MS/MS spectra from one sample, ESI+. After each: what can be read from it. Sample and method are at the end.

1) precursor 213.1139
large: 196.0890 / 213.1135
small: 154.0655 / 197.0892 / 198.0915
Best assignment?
Ion formula C12H13N4+; adduct and structure open. This scan alone may not settle the call. tR 3.0 min.

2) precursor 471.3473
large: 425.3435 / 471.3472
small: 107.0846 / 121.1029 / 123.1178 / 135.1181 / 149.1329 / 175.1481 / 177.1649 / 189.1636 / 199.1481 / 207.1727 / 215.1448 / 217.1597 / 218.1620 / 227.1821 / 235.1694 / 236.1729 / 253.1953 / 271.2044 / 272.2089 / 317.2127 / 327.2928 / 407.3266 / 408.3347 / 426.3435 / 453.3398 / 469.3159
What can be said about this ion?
Losses from the precursor: CH2O2 to 425.3435. Tentatively enoxolone, CC1(C(=O)O)CCC2(C)CCC3(C)C(=CC(=O)C4C5(C)CCC(O)C(C)(C)C5CCC43C)C2C1 (C30H46O4, [M+H]+). tR 7.2 min.
Possible structures for C30H46O4 [M+H]+ (probability): enoxolone, CC1(C(=O)O)CCC2(C)CCC3(C)C(=CC(=O)C4C5(C)CCC(O)C(C)(C)C5CCC43C)C2C1, p=59%; Obtusilin, CC1CCC2(C(=O)O)CCC3(C)C(=CC(=O)C4C5(C)CCC(O)C(C)(C)C5CCC43C)C2C1C, p=7%; CC1(C)CCC2(C(=O)O)CCC3(C)C(=CC(=O)C4C5(C)CCC(O)C(C)(C)C5CCC43C)C2C1, p=5%; other, p=29%

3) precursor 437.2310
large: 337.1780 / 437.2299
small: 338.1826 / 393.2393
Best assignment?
Fragment formulas: 393.2393 C24H34NaO3+, 337.1780 C20H26NaO3+. Ion formula probably C25H34NaO5+. tR 7.4 min.

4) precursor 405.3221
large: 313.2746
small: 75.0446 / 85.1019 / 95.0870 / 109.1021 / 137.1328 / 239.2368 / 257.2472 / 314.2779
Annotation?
Main product ions: 313.2746 C19H37O3+, 257.2472 C16H33O2+, 239.2368 C16H31O+, 137.1328 C10H17+, 109.1021 C8H13+, 85.1019 C6H13+. [M+H]+ of C22H44O6; a weak lead is [3-(2,3-dihydroxypropoxy)-2-hydroxypropyl] hexadecanoate, CCCCCCCCCCCCCCCC(=O)OCC(O)COCC(O)CO or something close to it. tR 8.1 min.
Possible structures for C22H44O6 [M+H]+ (probability): [3-(2,3-dihydroxypropoxy)-2-hydroxypropyl] hexadecanoate, CCCCCCCCCCCCCCCC(=O)OCC(O)COCC(O)CO, p=29%; CCCCCCCCCCCCCCCC(=O)OC(CO)COCC(O)CO (in silico), p=3%; other, p=68%

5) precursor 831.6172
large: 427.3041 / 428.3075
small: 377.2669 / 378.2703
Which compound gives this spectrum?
[2M+Na]+ of C22H44O6; a weak lead is [3-(2,3-dihydroxypropoxy)-2-hydroxypropyl] hexadecanoate, CCCCCCCCCCCCCCCC(=O)OCC(O)COCC(O)CO or something close to it. Likely class: Glycerolipids. Another ion of the same compound would help confirm this. tR 8.1 min.

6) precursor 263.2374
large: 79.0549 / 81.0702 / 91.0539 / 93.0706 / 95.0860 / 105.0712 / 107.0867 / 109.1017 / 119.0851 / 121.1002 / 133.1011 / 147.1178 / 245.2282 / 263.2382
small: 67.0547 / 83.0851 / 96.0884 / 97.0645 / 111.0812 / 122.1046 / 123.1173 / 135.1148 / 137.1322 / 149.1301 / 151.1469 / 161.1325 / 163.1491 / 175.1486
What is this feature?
Ion formula C18H31O+; adduct and structure open. tR 8.1 min.

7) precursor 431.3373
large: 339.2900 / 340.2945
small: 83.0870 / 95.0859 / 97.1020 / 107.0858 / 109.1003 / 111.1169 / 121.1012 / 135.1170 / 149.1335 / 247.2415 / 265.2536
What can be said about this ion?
[M+H]+ of C24H46O6; a weak lead is [2-(2,3-dihydroxypropoxy)-3-hydroxypropyl] octadec-9-enoate, CCCCCCCCC=CCCCCCCCC(=O)OCC(CO)OCC(O)CO or something close to it. Likely class: Glycerolipids. tR 8.2 min.
Possible structures for C24H46O6 [M+H]+ (probability): Diglyceryl monooleate, CCCCCCCCC=CCCCCCCCC(=O)OCC(O)COCC(O)CO, p=18%; [2-(2,3-dihydroxypropoxy)-3-hydroxypropyl] octadec-9-enoate, CCCCCCCCC=CCCCCCCCC(=O)OCC(CO)OCC(O)CO, p=15%; CCCCCCCCC=CCCCCCCCC(=O)OC(CO)COCC(O)CO, p=10%; other, p=57%

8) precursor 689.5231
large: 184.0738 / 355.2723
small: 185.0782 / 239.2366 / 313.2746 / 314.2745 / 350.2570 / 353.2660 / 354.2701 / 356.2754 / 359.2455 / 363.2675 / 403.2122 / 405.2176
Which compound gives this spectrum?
Ion formula probably C37H74N2O7P+. tR 8.5 min.

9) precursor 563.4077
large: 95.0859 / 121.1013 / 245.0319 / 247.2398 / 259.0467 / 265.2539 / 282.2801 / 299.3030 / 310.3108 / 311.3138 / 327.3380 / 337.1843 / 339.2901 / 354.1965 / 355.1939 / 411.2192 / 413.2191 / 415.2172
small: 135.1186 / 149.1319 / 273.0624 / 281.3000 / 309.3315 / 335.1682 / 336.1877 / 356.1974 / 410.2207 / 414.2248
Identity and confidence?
Fragments with one fitting formula: 121.1013 C9H13+, 95.0859 C7H11+. No formula scored well. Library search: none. tR 8.7 min.

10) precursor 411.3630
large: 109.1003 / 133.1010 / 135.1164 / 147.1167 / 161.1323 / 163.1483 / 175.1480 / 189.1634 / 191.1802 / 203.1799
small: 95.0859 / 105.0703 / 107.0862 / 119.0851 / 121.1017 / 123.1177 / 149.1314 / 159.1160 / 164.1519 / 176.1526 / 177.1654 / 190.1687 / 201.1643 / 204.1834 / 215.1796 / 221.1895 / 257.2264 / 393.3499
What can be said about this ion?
Ion C29H47O+, likely [M+H]+ of C29H46O; structure open. tR 8.7 min.
Possible structures for C29H46O [M+H]+ (probability): CC1(C)CCC2CCC3(C)C(=CCC4C5(C)CCC(=O)C(C)(C)C5CCC43C)C2C1, p=25%; CC1CCC2(C)CCC3(C)C(=CCC4C5(C)CCC(=O)C(C)C5CCC43C)C2C1C, p=3%; other, p=72%

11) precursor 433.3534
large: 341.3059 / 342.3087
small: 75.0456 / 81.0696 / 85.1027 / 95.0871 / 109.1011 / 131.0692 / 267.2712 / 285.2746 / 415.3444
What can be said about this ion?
[M+H]+ of C24H48O6; a weak lead is 3-(2,3-Dihydroxypropoxy)-2-hydroxypropyl stearate, CCCCCCCCCCCCCCCCCC(=O)OCC(O)COCC(O)CO or something close to it. This scan alone may not settle the call. tR 8.8 min.
Possible structures for C24H48O6 [M+H]+ (probability): 3-(2,3-Dihydroxypropoxy)-2-hydroxypropyl stearate, CCCCCCCCCCCCCCCCCC(=O)OCC(O)COCC(O)CO, p=50%; [2-(2,3-dihydroxypropoxy)-3-hydroxypropyl] octadecanoate, CCCCCCCCCCCCCCCCCC(=O)OCC(CO)OCC(O)CO, p=8%; CC(C)CCCCCCCCCCCCCCC(=O)OCC(O)COCC(O)CO, p=3%; CCCCCCCCCCCCCCCCCC(=O)OC(CO)COCC(O)CO, p=3%; other, p=36%

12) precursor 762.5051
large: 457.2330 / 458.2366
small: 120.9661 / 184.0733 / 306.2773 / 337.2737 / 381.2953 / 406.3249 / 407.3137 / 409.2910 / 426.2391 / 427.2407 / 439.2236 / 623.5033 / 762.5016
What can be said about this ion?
[M+Na]+ of C41H74NO8P; a weak lead is LNAPE 18:2/N-18:2, CCCCCC=CCC=CCCCCCCCC(=O)NCCOP(=O)(O)OCC(O)COC(=O)CCCCCCCC=CCC=CCCCCC or something close to it. tR 9.1 min.
Possible structures for C41H74NO8P [M+Na]+ (probability): LNAPE 18:2/N-18:2, CCCCCC=CCC=CCCCCCCCC(=O)NCCOP(=O)(O)OCC(O)COC(=O)CCCCCCCC=CCC=CCCCCC, p=65%; other, p=35%

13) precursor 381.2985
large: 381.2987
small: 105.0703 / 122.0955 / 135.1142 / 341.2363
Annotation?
Ion formula probably C21H42NaO4+. tR 9.1 min.
Possible structures for C21H42O4 [M+Na]+ (probability): 2-methoxyethyl 12-hydroxyoctadecanoate, CCCCCCC(O)CCCCCCCCCCC(=O)OCCOC, p=6%; 2-(2-methoxyethoxy)ethyl hexadecanoate, CCCCCCCCCCCCCCCC(=O)OCCOCCOC (in silico), p=6%; 2-hydroxypropyl 12-hydroxyoctadecanoate, CCCCCCC(O)CCCCCCCCCCC(=O)OCC(C)O, p=4%; other, p=84%

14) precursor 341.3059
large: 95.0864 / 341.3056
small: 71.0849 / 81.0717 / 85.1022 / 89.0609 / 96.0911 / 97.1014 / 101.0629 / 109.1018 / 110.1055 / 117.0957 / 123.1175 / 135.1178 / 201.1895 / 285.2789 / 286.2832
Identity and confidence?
Peaks explained: 285.2789 C18H37O2+, 123.1175 C9H15+, 109.1018 C8H13+, 97.1014 C7H13+, 95.0864 C7H11+, 85.1022 C6H13+. A weak lead: MG 18:0, C21H42O4, [M+H-H2O]+. tR 9.1 min.

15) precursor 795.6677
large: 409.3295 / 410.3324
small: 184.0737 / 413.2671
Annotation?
Ion formula probably C46H92NaO8+. tR 9.7 min.

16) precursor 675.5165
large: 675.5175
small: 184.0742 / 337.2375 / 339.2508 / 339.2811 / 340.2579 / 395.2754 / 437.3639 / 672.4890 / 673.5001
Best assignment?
Candidate ion formulas, none certain: C36H71N2O9+ 0.49. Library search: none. tR 10.3 min.

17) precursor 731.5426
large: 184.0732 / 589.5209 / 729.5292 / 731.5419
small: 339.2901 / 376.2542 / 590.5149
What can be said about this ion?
Ion formula probably C40H77NO8P+. What was isolated is the M+1 isotope of that ion. tR 10.3 min.

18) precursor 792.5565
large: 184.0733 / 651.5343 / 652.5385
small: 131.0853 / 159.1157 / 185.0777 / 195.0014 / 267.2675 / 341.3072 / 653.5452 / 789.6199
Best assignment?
Ion formula C45H79NO8P+; adduct and structure open. tR 10.4 min.

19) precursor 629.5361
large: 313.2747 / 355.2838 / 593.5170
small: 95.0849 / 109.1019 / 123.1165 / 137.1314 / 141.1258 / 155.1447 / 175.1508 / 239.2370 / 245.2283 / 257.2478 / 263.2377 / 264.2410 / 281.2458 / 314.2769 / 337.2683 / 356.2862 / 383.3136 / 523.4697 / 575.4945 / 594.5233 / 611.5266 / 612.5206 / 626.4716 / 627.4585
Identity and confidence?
Losses from the precursor: H2O to 611.5266, 2 H2O to 593.5170. Fragments with one fitting formula: 123.1165 C9H15+, 109.1019 C8H13+. No formula scored well. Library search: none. tR 10.6 min.

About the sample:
Source given for the study: food metagenome
MS platform: maXis
Extract: ethanol
Method: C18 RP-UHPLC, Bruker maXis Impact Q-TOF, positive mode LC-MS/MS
Material: food and beverage
Study: Global Foodomics dataset 3500
MassIVE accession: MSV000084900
